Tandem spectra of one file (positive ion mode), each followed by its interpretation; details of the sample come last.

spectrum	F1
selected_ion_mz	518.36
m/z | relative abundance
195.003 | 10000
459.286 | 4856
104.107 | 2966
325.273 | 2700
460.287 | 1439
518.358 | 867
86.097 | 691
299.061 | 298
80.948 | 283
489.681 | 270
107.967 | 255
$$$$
Small ions: 104.107 C5H14NO+, 86.097 C5H12N+. Often a marker: 104.107 (choline); isomers are possible. RT 12.6 min.

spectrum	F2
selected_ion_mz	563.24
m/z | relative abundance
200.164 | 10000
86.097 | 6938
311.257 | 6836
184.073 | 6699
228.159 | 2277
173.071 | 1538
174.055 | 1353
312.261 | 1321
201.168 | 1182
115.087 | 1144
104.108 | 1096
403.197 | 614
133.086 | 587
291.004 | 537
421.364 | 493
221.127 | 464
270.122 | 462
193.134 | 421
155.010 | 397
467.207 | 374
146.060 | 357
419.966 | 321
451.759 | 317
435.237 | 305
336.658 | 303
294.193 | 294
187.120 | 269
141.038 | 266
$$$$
Small ions: 133.086 C6H13O3+, 115.087 C5H11N2O+, 104.108 C5H14NO+, 86.097 C5H12N+. RT 12.8 min.

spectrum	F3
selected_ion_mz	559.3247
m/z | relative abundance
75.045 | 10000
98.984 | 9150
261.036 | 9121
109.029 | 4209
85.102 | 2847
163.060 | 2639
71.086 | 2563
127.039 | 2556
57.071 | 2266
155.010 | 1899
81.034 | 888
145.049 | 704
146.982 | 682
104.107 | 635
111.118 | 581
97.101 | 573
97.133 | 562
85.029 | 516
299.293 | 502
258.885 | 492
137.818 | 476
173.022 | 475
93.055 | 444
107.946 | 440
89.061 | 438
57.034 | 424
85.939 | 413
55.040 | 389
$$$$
Small ions: 127.039 C6H7O3+, 111.118 C8H15+, 109.029 C6H5O2+, 104.107 C5H14NO+, 97.101 C7H13+, 85.102 C6H13+, 85.029 C4H5O2+, 81.034 C5H5O+, 75.045 C3H7O2+, 71.086 C5H11+. RT 12.9 min.

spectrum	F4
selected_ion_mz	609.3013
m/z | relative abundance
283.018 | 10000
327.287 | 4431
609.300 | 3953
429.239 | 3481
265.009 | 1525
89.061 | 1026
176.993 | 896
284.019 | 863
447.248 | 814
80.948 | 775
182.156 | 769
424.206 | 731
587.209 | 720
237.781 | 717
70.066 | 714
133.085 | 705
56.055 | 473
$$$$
Small ions: 89.061 C4H9O2+, 70.066 C4H8N+. RT 12.9 min.

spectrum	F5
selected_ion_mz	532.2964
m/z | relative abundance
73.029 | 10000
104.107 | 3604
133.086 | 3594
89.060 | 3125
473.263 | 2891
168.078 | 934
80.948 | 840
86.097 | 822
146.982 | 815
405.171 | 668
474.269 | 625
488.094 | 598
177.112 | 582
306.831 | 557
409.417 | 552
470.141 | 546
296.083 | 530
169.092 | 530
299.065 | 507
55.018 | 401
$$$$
Small ions: 133.086 C6H13O3+, 104.107 C5H14NO+, 89.060 C4H9O2+, 86.097 C5H12N+, 73.029 C3H5O2+. Often a marker: 133.086 (polyethylene glycol unit), 104.107 (choline), 89.060 (polyethylene glycol unit); isomers are possible. RT 12.9 min.

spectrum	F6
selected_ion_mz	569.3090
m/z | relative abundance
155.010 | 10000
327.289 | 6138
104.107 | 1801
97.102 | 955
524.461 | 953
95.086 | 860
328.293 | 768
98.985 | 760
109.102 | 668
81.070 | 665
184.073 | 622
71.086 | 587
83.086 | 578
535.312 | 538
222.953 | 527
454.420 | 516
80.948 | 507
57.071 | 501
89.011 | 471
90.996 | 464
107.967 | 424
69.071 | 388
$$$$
Small ions: 109.102 C8H13+, 104.107 C5H14NO+, 97.102 C7H13+, 95.086 C7H11+, 83.086 C6H11+, 81.070 C6H9+, 57.071 C4H9+. Often a marker: 104.107 (choline); isomers are possible. RT 13.0 min.

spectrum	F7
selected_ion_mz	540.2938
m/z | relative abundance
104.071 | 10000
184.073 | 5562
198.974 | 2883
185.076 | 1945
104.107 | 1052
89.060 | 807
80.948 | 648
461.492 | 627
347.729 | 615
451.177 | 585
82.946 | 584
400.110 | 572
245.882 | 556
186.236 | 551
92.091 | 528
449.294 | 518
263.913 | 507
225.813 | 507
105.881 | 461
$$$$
Small ions: 104.107 C5H14NO+, 104.071 C4H10NO2+, 89.060 C4H9O2+. RT 13.0 min.

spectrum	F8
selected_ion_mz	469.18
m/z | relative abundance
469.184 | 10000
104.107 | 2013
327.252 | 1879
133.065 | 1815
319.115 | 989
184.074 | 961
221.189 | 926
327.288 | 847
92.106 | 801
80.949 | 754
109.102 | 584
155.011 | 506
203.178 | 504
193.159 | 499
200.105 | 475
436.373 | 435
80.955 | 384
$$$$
Small ions: 109.102 C8H13+, 104.107 C5H14NO+. Often a marker: 104.107 (choline); isomers are possible. RT 13.1 min.

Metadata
Source: Theonella swinhoei
Acquired on: Q Exactive
Preparation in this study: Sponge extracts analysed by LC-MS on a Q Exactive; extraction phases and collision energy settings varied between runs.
This injection: material: sponge tissue
Study: Theonella swinhoei (white chemotype)
Repository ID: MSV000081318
